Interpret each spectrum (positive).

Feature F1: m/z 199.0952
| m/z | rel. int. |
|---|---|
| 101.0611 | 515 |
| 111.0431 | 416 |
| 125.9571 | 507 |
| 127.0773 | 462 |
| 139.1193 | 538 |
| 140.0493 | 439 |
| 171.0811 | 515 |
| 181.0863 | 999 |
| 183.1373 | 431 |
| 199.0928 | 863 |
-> Formula: undetermined. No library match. RT 1.6 min.

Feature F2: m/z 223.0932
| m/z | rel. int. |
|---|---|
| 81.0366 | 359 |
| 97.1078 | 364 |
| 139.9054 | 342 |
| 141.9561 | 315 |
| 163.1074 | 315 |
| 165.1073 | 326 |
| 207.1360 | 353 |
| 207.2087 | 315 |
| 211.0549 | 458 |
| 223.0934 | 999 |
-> Ion formula probably C10H16NaO4+. A better scan would help confirm this. Much of the strong signal is not assigned to this ion. RT 1.6 min.

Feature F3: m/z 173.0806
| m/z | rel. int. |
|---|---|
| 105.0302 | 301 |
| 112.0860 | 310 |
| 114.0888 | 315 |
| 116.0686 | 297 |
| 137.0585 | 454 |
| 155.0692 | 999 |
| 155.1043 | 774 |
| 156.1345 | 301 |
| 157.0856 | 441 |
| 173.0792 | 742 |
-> Ion formula probably C8H13O4+. Much of the strong signal is not assigned to this ion. RT 1.7 min.

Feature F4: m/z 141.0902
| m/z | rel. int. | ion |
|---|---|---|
| 82.0268 | 79 |  |
| 84.0508 | 67 |  |
| 97.0634 | 999 | C6H9O+ |
| 113.0560 | 70 |  |
| 115.9980 | 84 |  |
| 119.9142 | 76 |  |
| 122.0262 | 70 |  |
| 123.0794 | 170 | C8H11O+ |
| 125.0958 | 67 |  |
| 141.0903 | 687 | precursor |
-> Composition C8H13O2+; not identified further. A better scan would help confirm this. (p = 0.96). RT 1.7 min.

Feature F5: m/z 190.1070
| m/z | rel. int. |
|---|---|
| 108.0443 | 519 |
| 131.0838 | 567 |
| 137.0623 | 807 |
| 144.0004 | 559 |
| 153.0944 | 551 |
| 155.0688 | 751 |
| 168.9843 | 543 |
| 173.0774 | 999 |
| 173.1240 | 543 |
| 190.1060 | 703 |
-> Ion formula probably C8H16NO4+. Much of the strong signal is not assigned to this ion. RT 1.7 min.

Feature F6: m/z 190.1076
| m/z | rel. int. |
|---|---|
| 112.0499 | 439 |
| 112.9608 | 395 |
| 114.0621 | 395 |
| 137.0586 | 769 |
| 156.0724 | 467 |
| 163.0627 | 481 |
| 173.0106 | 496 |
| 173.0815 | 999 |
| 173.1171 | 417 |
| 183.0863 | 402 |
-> Ion formula probably C8H16NO4+. Much of the strong signal is not assigned to this ion. RT 1.8 min.

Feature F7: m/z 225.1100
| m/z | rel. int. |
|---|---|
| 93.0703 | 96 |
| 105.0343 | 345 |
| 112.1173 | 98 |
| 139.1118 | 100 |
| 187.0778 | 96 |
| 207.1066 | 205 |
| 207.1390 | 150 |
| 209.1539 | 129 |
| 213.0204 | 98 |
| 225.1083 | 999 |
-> Ion formula probably C10H18NaO4+. This spectrum alone may not be enough to confirm it. RT 1.8 min.

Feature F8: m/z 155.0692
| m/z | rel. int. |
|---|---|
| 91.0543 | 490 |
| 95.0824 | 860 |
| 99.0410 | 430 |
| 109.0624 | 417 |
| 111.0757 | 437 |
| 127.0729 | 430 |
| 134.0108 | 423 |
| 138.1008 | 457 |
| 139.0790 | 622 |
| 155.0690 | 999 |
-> Precursor loses CO to 127.0729, CH2O2 to 109.0624. Small ions: 91.0543 C7H7+. Often a marker: 91.0543 (benzyl or tropylium); isomers are possible. Formula: undetermined. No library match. RT 1.8 min.

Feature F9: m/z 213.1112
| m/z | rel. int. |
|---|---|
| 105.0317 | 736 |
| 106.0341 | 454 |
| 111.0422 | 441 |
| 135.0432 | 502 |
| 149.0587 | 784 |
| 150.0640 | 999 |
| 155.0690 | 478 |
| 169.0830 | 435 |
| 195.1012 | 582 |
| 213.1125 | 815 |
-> Ion formula probably C11H17O4+. A better scan would help confirm this. Much of the strong signal is not assigned to this ion. RT 1.8 min.

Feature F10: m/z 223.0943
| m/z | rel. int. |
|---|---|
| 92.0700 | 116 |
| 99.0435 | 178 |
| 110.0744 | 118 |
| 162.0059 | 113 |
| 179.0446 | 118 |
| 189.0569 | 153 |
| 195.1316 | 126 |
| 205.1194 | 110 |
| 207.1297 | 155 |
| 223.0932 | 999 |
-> Ion formula probably C10H16NaO4+. A better scan would help confirm this. RT 1.8 min.

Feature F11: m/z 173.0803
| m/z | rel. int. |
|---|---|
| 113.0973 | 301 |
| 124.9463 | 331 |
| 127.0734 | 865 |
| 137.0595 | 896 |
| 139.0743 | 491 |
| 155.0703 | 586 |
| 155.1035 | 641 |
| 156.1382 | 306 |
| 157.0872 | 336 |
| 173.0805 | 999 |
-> Ion formula probably C8H13O4+. Much of the strong signal is not assigned to this ion. RT 1.8 min.

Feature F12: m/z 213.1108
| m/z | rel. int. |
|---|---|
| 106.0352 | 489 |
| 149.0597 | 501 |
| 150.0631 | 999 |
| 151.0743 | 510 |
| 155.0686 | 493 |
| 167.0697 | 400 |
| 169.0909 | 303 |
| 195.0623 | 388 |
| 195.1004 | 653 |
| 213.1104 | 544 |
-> Precursor loses H2O to 195.1004. Formula: undetermined. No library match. RT 1.8 min.

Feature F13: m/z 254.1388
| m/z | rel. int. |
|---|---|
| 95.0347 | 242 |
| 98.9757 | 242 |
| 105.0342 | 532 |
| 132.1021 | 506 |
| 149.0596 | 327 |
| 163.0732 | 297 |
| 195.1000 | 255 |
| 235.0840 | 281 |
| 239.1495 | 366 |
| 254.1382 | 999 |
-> Ion formula probably C13H20NO4+. A better scan would help confirm this. Much of the strong signal is not assigned to this ion. RT 1.8 min.

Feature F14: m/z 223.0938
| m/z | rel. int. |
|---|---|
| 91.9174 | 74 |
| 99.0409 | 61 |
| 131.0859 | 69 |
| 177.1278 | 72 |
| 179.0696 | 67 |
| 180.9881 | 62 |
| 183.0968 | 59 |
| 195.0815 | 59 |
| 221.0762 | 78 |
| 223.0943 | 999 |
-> Ion formula probably C10H16NaO4+. A better scan would help confirm this. RT 1.9 min.

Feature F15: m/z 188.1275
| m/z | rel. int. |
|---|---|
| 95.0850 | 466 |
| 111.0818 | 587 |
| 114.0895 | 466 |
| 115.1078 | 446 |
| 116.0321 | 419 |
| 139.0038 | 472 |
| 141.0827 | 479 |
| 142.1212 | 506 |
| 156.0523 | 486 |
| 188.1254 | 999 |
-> Precursor loses CH2O2 to 142.1212. Small ions: 95.0850 C7H11+. Formula: undetermined. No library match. RT 1.9 min.

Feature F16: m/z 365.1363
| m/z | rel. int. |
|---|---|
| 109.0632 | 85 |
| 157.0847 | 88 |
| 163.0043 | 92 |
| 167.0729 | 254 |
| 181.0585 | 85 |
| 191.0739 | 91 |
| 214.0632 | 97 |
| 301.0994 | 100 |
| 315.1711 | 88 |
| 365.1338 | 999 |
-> Composition C20H22NaO5+; not identified further. Another ion of the same compound would help confirm this. RT 1.9 min.

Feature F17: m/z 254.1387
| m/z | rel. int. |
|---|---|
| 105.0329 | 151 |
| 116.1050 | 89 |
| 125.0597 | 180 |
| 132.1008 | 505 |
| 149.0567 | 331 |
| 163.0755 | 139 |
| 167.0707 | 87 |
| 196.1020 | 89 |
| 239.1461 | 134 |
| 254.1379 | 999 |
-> Ion formula probably C13H20NO4+. RT 1.9 min.

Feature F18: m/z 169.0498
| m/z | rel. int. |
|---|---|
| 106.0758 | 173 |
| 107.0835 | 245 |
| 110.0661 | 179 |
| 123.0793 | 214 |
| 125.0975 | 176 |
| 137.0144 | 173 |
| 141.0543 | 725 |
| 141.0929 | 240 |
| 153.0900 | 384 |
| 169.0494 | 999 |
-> Composition C8H9O4+; not identified further. Much of the strong signal is not assigned to this ion. RT 1.9 min.

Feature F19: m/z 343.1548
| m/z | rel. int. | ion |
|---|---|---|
| 89.0565 | 47 |  |
| 105.0332 | 190 | C7H5O+ |
| 151.0742 | 55 | C9H11O2+ |
| 163.0754 | 999 | C10H11O2+ |
| 164.0760 | 90 |  |
| 175.1217 | 48 |  |
| 255.1675 | 46 |  |
| 261.0853 | 55 |  |
| 341.1596 | 53 |  |
-> [M+H]+ of C20H22O5; probably Di(propylene glycol) dibenzoate, CC(COCC(C)OC(=O)c1ccccc1)OC(=O)c1ccccc1 or a near isomer. (p = 0.74). RT 2.0 min.
Candidates for C20H22O5 [M+H]+, with the chance of each: Di(propylene glycol) dibenzoate, CC(COCC(C)OC(=O)c1ccccc1)OC(=O)c1ccccc1 (0.43); 2-(2-benzoyloxypropoxy)propyl benzoate, CC(COC(=O)c1ccccc1)OCC(C)OC(=O)c1ccccc1 (0.11); 3-(3-benzoyloxypropoxy)propyl benzoate, O=C(OCCCOCCCOC(=O)c1ccccc1)c1ccccc1 (0.07); something else (0.39)

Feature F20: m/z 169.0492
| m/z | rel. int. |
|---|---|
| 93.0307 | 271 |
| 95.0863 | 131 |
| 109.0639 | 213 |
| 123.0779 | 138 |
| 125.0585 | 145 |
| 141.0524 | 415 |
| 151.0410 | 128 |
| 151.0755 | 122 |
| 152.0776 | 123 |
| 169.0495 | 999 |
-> Ion formula probably C8H9O4+. RT 2.0 min.

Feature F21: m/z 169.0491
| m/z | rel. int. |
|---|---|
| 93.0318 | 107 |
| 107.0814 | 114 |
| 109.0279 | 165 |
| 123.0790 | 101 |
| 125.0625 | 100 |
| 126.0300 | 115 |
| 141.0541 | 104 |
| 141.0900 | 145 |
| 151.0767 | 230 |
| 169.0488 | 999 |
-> Ion formula probably C8H9O4+. RT 2.0 min.

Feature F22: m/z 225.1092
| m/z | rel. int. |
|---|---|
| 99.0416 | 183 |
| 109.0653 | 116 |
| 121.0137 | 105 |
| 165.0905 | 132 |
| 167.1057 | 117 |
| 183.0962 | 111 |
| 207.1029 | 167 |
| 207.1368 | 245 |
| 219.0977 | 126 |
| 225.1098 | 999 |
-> Ion formula probably C10H18NaO4+. This spectrum alone may not be enough to confirm it. RT 2.0 min.

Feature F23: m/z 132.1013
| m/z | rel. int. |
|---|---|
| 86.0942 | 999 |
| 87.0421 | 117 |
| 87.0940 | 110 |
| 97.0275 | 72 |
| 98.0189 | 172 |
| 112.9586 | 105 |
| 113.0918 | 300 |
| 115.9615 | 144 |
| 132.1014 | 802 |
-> Composition C6H14NO2+; not identified further. A better scan would help confirm this. RT 2.0 min.

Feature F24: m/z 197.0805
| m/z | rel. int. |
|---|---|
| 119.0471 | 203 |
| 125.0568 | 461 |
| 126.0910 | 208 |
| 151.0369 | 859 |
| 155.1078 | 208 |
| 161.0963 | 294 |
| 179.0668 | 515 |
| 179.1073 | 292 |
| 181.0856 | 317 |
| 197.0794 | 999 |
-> Ion formula probably C10H13O4+. Much of the strong signal is not assigned to this ion. RT 2.1 min.

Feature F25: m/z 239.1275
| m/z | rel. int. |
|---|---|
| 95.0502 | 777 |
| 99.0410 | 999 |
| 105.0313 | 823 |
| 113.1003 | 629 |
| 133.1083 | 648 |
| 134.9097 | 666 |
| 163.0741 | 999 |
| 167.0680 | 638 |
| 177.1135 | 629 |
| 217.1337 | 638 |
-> Ion formula probably C13H19O4+. Much of the strong signal is not assigned to this ion. RT 2.1 min.

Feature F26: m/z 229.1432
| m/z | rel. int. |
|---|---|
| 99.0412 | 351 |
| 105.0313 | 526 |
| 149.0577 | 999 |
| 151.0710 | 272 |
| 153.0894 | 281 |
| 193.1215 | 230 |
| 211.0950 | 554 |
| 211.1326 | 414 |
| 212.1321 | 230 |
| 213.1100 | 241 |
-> Ion formula probably C12H21O4+. Much of the strong signal is not assigned to this ion. RT 2.1 min.

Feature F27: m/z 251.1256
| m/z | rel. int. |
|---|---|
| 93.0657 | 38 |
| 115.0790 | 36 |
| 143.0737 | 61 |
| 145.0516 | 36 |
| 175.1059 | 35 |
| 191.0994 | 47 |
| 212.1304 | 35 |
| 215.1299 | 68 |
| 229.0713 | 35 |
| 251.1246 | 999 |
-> Composition C12H20NaO4+; not identified further. Another ion of the same compound would help confirm this. RT 2.2 min.

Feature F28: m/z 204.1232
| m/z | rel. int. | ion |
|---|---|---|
| 95.0831 | 226 |  |
| 97.0959 | 64 |  |
| 123.0790 | 565 | C8H11O+ |
| 141.0890 | 182 |  |
| 151.0751 | 370 | C9H11O2+ |
| 169.0857 | 540 | C9H13O3+ |
| 181.1385 | 72 |  |
| 187.0963 | 999 | C9H15O4+ |
| 187.1260 | 81 |  |
| 188.1016 | 115 |  |
-> C9H18NO4+; most likely C9H14O4 as [M+NH4]+. No structure assigned. A better scan would help confirm this. (p = 0.91). RT 2.3 min.
Candidates for C9H14O4 [M+NH4]+, with the chance of each: 5-(2-Methylpropyl)tetrahydro-2-oxo-3-furancarboxylic acid, CC(C)CC1CC(C(=O)O)C(=O)O1 (0.11); 5-Butyltetrahydro-2-oxo-3-furancarboxylic acid, CCCCC1CC(C(=O)O)C(=O)O1 (0.04); 3-(Carboxymethyl)-2,2-dimethylcyclobutanecarboxylic acid, CC1(C)C(CC(=O)O)CC1C(=O)O (0.03); 4-butyl-5-oxooxolane-2-carboxylic acid, CCCCC1CC(C(=O)O)OC1=O (0.03); something else (0.79)

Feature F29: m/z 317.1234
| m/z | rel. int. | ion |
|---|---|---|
| 149.0589 | 999 | C9H9O2+ |
| 150.0617 | 318 |  |
| 167.0695 | 322 | C9H11O3+ |
| 178.0617 | 282 | C10H10O3+• |
| 182.0570 | 431 | C9H10O4+• |
| 194.0583 | 476 |  |
| 197.0814 | 560 |  |
| 209.0811 | 895 | C11H13O4+ |
| 227.0915 | 444 | C11H15O5+ |
| 281.1037 | 583 |  |
-> C14H21O8+; most likely C14H20O8 as [M+H]+. No structure assigned. (p = 0.87). RT 2.3 min.

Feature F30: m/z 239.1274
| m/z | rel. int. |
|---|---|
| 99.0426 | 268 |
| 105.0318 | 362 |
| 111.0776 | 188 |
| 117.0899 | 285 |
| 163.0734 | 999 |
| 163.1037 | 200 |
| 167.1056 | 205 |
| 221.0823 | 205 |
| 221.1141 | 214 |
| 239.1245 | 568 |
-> Formula: undetermined. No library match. RT 2.5 min.

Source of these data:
Source: Homo sapiens
MS platform: maXis
Preparation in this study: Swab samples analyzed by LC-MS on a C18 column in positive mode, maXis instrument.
Material: skin swab, nose
Method: C18 column, positive mode, maXis
Project: Surferbiome London
